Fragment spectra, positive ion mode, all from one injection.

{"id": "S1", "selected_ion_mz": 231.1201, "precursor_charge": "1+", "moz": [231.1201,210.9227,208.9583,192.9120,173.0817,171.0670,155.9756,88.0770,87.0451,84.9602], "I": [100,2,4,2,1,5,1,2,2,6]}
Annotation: Tentative composition C9H20NaO5+. This scan alone may not settle the call. RT 1.6 min.

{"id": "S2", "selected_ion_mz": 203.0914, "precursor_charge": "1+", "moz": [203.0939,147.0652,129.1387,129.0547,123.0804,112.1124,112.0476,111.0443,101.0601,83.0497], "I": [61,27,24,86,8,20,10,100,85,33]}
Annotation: C9H15O5+; most likely C9H14O5 as [M+H]+. No structure assigned. Estimated probability 0.71. RT 1.6 min.
Structure candidates, most likely first: 6-(2,3-dihydroxypropoxy)-6-oxohexanoic acid, O=C(O)CCCCC(=O)OCC(O)CO as [M+H-H2O]+: 9%; 6-(oxiran-2-ylmethoxy)-6-oxohexanoic acid, O=C(O)CCCCC(=O)OCC1CO1 as [M+H]+: 3%; O=C1CCCCC(=O)OCC(O)CO1 as [M+H]+ (in silico): 3%; not listed: 85%

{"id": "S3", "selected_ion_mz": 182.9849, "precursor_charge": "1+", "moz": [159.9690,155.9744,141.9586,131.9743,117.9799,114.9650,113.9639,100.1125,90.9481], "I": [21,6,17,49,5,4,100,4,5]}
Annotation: Likely inorganic or metal-containing ion. Estimated probability 0.80. RT 1.6 min.

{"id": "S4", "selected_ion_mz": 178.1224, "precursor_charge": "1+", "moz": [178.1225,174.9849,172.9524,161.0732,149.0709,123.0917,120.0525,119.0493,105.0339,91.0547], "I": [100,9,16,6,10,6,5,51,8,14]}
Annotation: Losses from the precursor: C3H9N to 119.0493. Fragments: 119.0493 C8H7O+, 105.0339 C7H5O+, 91.0547 C7H7+. Tentative composition C11H16NO+. Estimated probability 0.84. RT 1.6 min.

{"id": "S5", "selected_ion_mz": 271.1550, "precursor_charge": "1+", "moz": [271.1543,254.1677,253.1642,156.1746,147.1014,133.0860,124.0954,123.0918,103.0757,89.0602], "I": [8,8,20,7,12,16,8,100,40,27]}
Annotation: C15H19N4O+; most likely C15H18N4O as [M+H]+. No structure assigned. Estimated probability 0.77. RT 1.7 min.
Structure candidates for C15H18N4O [M+H]+, most likely first: 1,3-bis(5-amino-2-methylphenyl)urea, Cc1ccc(N)cc1NC(=O)Nc1cc(N)ccc1C: 34%; 1,3-bis(3-amino-4-methylphenyl)urea, Cc1ccc(NC(=O)Nc2ccc(C)c(N)c2)cc1N: 12%; 1,3-bis(3-amino-2-methylphenyl)urea, Cc1c(N)cccc1NC(=O)Nc1cccc(N)c1C: 5%; not listed: 49%

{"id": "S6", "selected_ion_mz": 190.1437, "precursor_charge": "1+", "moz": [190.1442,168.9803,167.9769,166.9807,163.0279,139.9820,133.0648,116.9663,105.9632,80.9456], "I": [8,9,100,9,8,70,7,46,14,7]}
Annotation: Tentative composition C9H20NO3+. This spectrum alone may not be enough to confirm it. Much of the strong signal is not assigned to this ion. RT 1.7 min.

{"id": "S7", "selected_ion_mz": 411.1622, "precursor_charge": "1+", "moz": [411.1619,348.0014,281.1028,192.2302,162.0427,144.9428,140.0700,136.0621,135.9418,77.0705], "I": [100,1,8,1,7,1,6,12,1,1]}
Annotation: C16H23N6O7+; most likely C16H22N6O7 as [M+H]+. No structure assigned. This scan alone may not settle the call. Estimated probability 0.73. RT 1.7 min.

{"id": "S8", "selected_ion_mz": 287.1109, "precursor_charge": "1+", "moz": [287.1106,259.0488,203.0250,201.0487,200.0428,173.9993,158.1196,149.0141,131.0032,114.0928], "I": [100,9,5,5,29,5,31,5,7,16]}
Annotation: Tentative composition C12H16N4NaO3+. This ion alone may not settle the call. RT 1.7 min.

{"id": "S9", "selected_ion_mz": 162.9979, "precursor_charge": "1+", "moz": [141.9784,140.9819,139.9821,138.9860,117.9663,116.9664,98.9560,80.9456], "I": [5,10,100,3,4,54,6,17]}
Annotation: Likely inorganic or metal-containing ion. Estimated probability 0.80. RT 1.7 min.

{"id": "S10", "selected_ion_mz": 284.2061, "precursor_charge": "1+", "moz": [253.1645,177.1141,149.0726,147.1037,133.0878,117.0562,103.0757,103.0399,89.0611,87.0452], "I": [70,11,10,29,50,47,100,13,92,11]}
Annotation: Losses from the precursor: CH5N to 253.1645. RT 1.7 min.

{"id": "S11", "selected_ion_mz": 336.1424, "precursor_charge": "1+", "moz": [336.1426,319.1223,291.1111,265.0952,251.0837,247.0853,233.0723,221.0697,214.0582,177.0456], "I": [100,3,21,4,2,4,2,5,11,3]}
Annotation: Tentative composition C16H19N5NaO2+. This scan alone may not settle the call. Estimated probability 0.70. RT 1.7 min.

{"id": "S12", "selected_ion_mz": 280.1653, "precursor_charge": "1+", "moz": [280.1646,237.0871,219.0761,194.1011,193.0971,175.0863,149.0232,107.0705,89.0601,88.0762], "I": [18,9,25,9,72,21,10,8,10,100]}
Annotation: Tentative composition C14H22N3O3+. Estimated probability 0.52. RT 1.7 min.

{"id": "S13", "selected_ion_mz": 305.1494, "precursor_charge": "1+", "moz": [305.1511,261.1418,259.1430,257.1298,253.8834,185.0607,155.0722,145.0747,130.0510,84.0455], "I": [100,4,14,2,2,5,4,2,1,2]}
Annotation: Losses from the precursor: CH2O2 to 259.1430. C14H22N2NaO4+; most likely C14H22N2O4 as [M+Na]+. No structure assigned. This ion alone may not settle the call. Estimated probability 0.80. RT 1.7 min.

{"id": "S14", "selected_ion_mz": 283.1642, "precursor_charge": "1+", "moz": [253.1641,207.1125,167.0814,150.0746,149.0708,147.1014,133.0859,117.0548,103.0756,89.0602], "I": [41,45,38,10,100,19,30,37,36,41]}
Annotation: Main product ions: 207.1125 C11H15N2O2+, 149.0708 C8H9N2O+. Tentative composition C14H23N2O4+. Estimated probability 0.53. RT 1.8 min.

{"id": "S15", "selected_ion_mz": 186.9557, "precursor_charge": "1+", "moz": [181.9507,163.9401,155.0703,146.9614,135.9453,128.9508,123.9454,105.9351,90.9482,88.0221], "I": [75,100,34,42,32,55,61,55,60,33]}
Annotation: Likely inorganic or metal-containing ion. Estimated probability 0.80. RT 1.8 min.

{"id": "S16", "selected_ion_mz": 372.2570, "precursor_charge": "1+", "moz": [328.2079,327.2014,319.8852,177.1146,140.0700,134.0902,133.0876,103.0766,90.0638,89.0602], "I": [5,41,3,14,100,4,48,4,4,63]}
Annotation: Losses from the precursor: C2H7N to 327.2014. Tentative composition C16H38NO8+. This scan alone may not settle the call. Estimated probability 0.77. RT 1.8 min.

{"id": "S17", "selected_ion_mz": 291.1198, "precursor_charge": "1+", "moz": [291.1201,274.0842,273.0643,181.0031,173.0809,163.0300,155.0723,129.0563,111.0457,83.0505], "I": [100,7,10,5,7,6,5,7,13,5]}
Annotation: Tentative composition C11H24KO6+. This ion alone may not settle the call. RT 1.8 min.

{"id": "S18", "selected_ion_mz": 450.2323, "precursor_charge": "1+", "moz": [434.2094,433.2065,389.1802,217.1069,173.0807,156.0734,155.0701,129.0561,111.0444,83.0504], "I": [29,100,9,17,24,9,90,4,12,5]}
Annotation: Losses from the precursor: NH3 to 433.2065. [M+NH4]+ of C20H32O10, probably 1,4,7,14,17,20-hexaoxacyclohexacosane-8,13,21,26-tetrone, O=C1CCCCC(=O)OCCOCCOC(=O)CCCCC(=O)OCCOCCO1. Likely class: Carboxylic acids and derivatives. Estimated probability 0.74. RT 1.8 min.
Structure candidates for C20H32O10 [M+NH4]+, most likely first: 1,4,7,14,17,20-hexaoxacyclohexacosane-8,13,21,26-tetrone, O=C1CCCCC(=O)OCCOCCOC(=O)CCCCC(=O)OCCOCCO1: 74%; not listed: 26%

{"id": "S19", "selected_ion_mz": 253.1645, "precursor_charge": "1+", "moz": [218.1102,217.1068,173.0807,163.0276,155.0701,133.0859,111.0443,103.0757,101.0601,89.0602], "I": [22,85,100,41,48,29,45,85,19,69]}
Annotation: [M+H]+ of C11H24O6; a weak lead is 2,5,8,11,14-Pentaoxahexadecan-16-ol, COCCOCCOCCOCCOCCO or something close to it. Likely class: Organooxygen compounds. Estimated probability 0.58. RT 1.8 min.
Structure candidates for C11H24O6 [M+H]+, most likely first: 2,5,8,11,14-Pentaoxahexadecan-16-ol, COCCOCCOCCOCCOCCO: 27%; not listed: 73%

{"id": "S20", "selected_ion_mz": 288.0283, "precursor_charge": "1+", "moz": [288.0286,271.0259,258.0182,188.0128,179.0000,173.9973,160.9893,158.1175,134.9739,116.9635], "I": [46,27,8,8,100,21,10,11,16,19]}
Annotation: Reads as iron adduct ion (FeC10H16O6+). Estimated probability 0.79. RT 1.9 min.

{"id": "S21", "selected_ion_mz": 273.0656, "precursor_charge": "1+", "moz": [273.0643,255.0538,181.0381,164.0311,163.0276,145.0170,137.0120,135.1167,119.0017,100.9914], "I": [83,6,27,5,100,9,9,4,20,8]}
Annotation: Tentative formulas, best first: C9H13N4O4S+ (score 0.23, explains 82%). RT 1.9 min.

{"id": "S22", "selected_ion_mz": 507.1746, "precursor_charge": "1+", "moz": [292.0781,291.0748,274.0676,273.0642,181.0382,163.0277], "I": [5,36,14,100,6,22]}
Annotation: Tentative formulas, best first: C19H31N4O10S+ (score 0.09, explains 100%). RT 1.9 min.

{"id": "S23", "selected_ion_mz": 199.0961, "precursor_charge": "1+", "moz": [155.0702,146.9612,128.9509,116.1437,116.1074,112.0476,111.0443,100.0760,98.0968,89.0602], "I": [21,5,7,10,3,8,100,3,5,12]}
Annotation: Ion formula C10H15O4+; adduct and structure open. This scan alone may not settle the call. Estimated probability 0.97. RT 1.9 min.

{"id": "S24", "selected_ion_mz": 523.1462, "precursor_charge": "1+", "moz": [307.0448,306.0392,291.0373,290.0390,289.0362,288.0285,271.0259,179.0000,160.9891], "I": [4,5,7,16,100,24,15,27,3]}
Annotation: Tentative formulas, best first: C23H28N2O10P+ (score 0.11, explains 100%). RT 1.9 min.

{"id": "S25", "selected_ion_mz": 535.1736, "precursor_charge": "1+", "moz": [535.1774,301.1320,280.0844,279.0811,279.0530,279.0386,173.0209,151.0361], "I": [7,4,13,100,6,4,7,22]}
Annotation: Tentative formulas, best first: C25H31N2O9S+ (score 0.14, explains 100%). RT 1.9 min.

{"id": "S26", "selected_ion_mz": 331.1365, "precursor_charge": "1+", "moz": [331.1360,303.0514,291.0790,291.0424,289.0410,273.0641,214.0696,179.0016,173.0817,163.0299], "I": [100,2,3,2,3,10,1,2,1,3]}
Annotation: Tentative composition C13H24NaO8+. This ion alone may not settle the call. RT 1.9 min.

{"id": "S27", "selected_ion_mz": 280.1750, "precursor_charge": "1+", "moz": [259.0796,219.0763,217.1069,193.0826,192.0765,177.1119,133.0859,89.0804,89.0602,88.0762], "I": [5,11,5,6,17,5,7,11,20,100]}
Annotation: Tentative composition C12H26NO6+. This scan alone may not settle the call. Estimated probability 0.74. RT 2.0 min.

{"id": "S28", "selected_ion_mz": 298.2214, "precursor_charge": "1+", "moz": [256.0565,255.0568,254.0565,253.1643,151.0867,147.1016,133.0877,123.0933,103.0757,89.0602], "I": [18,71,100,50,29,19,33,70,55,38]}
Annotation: Losses from the precursor: C2H7N to 253.1643. By mass alone: 89.0602 C4H9O2+. RT 2.0 min.

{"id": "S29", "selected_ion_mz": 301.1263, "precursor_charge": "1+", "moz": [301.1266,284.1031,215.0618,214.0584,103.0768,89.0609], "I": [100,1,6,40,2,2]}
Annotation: C13H18N4NaO3+; most likely C13H18N4O3 as [M+Na]+. No structure assigned. This ion alone may not settle the call. Estimated probability 0.80. RT 2.0 min.

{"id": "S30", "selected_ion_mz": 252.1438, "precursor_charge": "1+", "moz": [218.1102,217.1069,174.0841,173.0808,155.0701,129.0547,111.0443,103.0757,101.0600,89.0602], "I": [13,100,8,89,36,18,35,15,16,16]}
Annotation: Losses from the precursor: H2O + NH3 to 217.1069. [M+NH4]+ of C10H18O6; a weak lead is 6-[2-(2-hydroxyethoxy)ethoxy]-6-oxohexanoic acid, O=C(O)CCCCC(=O)OCCOCCO or something close to it. Estimated probability 0.52. RT 2.0 min.
Structure candidates for C10H18O6 [M+NH4]+, most likely first: 6-[2-(2-hydroxyethoxy)ethoxy]-6-oxohexanoic acid, O=C(O)CCCCC(=O)OCCOCCO: 41%; bis(2-hydroxyethyl) hexanedioate, O=C(CCCCC(=O)OCCO)OCCO: 22%; bis(2-hydroxyethyl) 3-methylpentanedioate, CC(CC(=O)OCCO)CC(=O)OCCO: 4%; not listed: 33%

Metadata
Organism: Homo sapiens
MS platform: Q Exactive
Study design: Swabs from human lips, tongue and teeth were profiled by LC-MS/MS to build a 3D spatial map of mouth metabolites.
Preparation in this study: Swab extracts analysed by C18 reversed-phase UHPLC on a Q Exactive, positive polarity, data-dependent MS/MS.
Material: mouth swab
Method: C18 RP-UHPLC, Q Exactive, positive mode
Title: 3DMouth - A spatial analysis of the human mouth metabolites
Tags: Human, Swab, Mouth, Teeth
